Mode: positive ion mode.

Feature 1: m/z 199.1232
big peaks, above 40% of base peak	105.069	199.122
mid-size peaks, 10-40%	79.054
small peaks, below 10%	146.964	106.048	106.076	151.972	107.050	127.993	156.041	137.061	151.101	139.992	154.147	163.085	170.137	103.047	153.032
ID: Composition C13H15N2+; not identified further. This scan alone may not settle the call. Elutes at 90 s.
Structure candidates, most likely first: 40% 1-[(3-methylphenyl)methyl]pyridin-1-ium-2-amine, Cc1cccc(C[n+]2ccccc2N)c1 as [M]+; 11% 1-[(3-methylphenyl)methyl]pyridin-4-imine, Cc1cccc(Cn2ccc(=N)cc2)c1 as [M+H]+; 7% 1-[(2-methylphenyl)methyl]pyridin-4-imine, Cc1ccccc1Cn1ccc(=N)cc1 as [M+H]+; 42% something else
Peak assignments: 199.122 C13H15N2+ (precursor); 105.069 C8H9+ (loss of C5H6N2); 79.054 C6H7+

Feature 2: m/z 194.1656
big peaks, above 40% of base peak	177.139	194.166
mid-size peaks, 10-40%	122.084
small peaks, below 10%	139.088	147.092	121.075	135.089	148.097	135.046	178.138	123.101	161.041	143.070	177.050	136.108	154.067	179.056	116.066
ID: C11H20N3+; most likely C11H19N3 as [M+H]+. No structure assigned. This scan alone may not settle the call. Elutes at 88 s.
Peak assignments: 194.166 C11H20N3+ (precursor); 177.139 C11H17N2+ (loss of NH3); 121.075 C7H9N2+ (loss of C4H11N)

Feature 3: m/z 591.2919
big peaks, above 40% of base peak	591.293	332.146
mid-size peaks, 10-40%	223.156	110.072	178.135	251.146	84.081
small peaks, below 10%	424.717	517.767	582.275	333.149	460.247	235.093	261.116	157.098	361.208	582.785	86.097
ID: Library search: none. Formula: undetermined. By mass alone: 86.097 C5H12N+, 84.081 C5H10N+. Commonly read as 84.081 (lysine or pipecolate immonium), though other structures fit. Elutes at 91 s.

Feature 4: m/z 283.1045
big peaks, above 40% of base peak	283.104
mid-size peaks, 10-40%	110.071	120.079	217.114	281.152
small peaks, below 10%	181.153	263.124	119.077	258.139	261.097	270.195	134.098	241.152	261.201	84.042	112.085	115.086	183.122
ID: Composition C14H16N2NaO3+; not identified further. This ion alone may not settle the call. Elutes at 91 s.

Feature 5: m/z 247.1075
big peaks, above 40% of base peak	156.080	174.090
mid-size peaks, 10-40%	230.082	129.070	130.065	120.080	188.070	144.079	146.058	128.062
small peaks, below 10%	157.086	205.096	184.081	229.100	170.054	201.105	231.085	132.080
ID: Composition C13H15N2O3+; not identified further. This scan alone may not settle the call. Elutes at 87 s.
Peak assignments: 230.082 C13H12NO3+ (loss of NH3); 205.096 C11H13N2O2+ (loss of C2H2O); 188.070 C11H10NO2+ (loss of C2H5NO); 174.090 C11H12NO+ (loss of C2H3NO2); 156.080 C11H10N+ (loss of C2H5NO3); 144.079 C10H10N+; 132.080 C9H10N+; 130.065 C9H8N+; 129.070 C10H9+; 120.080 C8H10N+

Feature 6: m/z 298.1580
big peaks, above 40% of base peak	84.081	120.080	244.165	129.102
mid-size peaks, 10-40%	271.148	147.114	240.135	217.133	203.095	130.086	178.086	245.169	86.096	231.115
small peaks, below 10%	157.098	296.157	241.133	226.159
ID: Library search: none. Formula: undetermined. Losses from the precursor: HCN to 271.148. By mass alone: 86.096 C5H12N+, 84.081 C5H10N+. Commonly read as 84.081 (lysine or pipecolate immonium), though other structures fit. Elutes at 78 s.

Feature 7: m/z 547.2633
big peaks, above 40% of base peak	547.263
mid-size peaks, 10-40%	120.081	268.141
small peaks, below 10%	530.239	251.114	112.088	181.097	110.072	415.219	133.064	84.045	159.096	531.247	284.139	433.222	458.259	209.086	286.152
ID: C24H35N8O7+; most likely C24H34N8O7 as [M+H]+. No structure assigned. Likely class: Polypeptides. Elutes at 93 s.
Structure candidates for C24H34N8O7 [M+H]+, most likely first: 17% N=C(N)NCCCC(NC(=O)C1CCC(=O)N1)C(=O)NC(Cc1ccccc1)C(=O)NC(CC(N)=O)C(=O)O (in silico); 83% something else
Peak assignments: 547.263 C24H35N8O7+ (precursor); 530.239 C24H32N7O7+ (loss of NH3); 415.219 C19H27N8O3+; 284.139 C16H18N3O2+; 181.097 C9H13N2O2+; 133.064 C9H9O+; 120.081 C8H10N+; 112.088 C5H10N3+; 110.072 C5H8N3+; 84.045 C4H6NO+

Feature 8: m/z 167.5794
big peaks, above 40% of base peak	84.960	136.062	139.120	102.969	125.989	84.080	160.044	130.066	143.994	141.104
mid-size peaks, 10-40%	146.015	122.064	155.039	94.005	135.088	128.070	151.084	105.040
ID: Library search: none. Formula: undetermined. Elutes at 83 s.

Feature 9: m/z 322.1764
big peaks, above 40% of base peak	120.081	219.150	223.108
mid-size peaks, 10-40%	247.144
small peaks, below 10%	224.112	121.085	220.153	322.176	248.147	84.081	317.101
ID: Likely Val-Phe-Gly, CC(C)C(N)C(=O)NC(Cc1ccccc1)C(=O)NCC(=O)O or a close isomer (C16H23N3O4, [M+H]+). Likely class: Polypeptides. Elutes at 80 s.
Structure candidates for C16H23N3O4 [M+H]+, most likely first: 79% Val-Phe-Gly, CC(C)C(N)C(=O)NC(Cc1ccccc1)C(=O)NCC(=O)O; 21% something else
Peak assignments: 247.144 C14H19N2O2+ (loss of C2H5NO2); 223.108 C11H15N2O3+ (loss of C5H9NO); 219.150 C13H19N2O+; 120.081 C8H10N+

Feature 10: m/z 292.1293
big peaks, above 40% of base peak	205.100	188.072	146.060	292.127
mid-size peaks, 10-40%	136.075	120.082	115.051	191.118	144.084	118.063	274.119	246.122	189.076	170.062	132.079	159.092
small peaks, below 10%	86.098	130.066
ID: Composition C14H18N3O4+; not identified further. Elutes at 86 s.

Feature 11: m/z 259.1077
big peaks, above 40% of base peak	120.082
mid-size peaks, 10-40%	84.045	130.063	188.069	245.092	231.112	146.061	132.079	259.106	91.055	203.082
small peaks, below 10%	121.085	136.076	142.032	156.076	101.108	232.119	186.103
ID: Ion formula probably C14H15N2O3+. Elutes at 78 s.
Peak assignments: 259.106 C14H15N2O3+ (precursor); 245.092 C13H13N2O3+ (loss of CH2); 231.112 C13H15N2O2+ (loss of CO); 203.082 C11H11N2O2+ (loss of C3H4O); 188.069 C11H10NO2+ (loss of C3H5NO); 146.061 C9H8NO+; 136.076 C8H10NO+; 132.079 C9H10N+; 130.063 C9H8N+; 120.082 C8H10N+; 91.055 C7H7+; 84.045 C4H6NO+

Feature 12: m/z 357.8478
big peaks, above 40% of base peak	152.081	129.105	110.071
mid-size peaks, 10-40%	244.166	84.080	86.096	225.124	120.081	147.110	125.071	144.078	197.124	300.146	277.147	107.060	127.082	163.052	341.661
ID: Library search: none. Formula: undetermined. By mass alone: 120.081 C8H10N+, 86.096 C5H12N+, 84.080 C5H10N+. Commonly read as 120.081 (phenylalanine immonium), 86.096 (leucine or isoleucine immonium), 84.080 (lysine or pipecolate immonium), though other structures fit. Elutes at 80 s.

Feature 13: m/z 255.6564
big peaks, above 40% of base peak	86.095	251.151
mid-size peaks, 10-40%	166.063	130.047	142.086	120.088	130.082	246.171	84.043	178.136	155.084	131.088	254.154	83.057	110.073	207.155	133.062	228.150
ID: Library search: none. Formula: undetermined. Elutes at 81 s.

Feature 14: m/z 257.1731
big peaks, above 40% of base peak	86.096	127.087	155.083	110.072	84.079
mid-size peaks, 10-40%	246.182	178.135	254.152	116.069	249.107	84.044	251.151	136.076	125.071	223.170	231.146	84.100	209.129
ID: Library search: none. Formula: undetermined. By mass alone: 86.096 C5H12N+, 84.079 C5H10N+. Commonly read as 86.096 (leucine or isoleucine immonium), 84.079 (lysine or pipecolate immonium), though other structures fit. Elutes at 83 s.

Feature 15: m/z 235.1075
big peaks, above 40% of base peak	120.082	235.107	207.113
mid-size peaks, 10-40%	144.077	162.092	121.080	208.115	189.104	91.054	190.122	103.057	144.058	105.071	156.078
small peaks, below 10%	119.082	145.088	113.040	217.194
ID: [M+H]+ of C12H14N2O3; a weak lead is CYCLO(-PHE-SER), O=C1NC(Cc2ccccc2)C(=O)NC1CO or something close to it. Likely class: Carboxylic acids and derivatives. Elutes at 86 s.
Structure candidates for C12H14N2O3 [M+H]+, most likely first: 70% CYCLO(-PHE-SER), O=C1NC(Cc2ccccc2)C(=O)NC1CO; 30% something else
Peak assignments: 235.107 C12H15N2O3+ (precursor); 207.113 C11H15N2O2+ (loss of CO); 162.092 C10H12NO+ (loss of C2H3NO2); 120.082 C8H10N+; 119.082 C4H11N2O2+; 113.040 C9H5+; 105.071 C8H9+; 91.054 C7H7+

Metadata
Study organism: Escherichia coli
MS platform: maXis 4G
Preparation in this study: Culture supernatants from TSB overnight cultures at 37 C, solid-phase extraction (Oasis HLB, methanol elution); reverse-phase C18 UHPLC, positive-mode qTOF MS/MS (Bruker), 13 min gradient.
Medium: tryptic soy broth
Material: culture supernatant
Extract: solid-phase extraction, methanol eluate
Study: AMG Bloom Attack
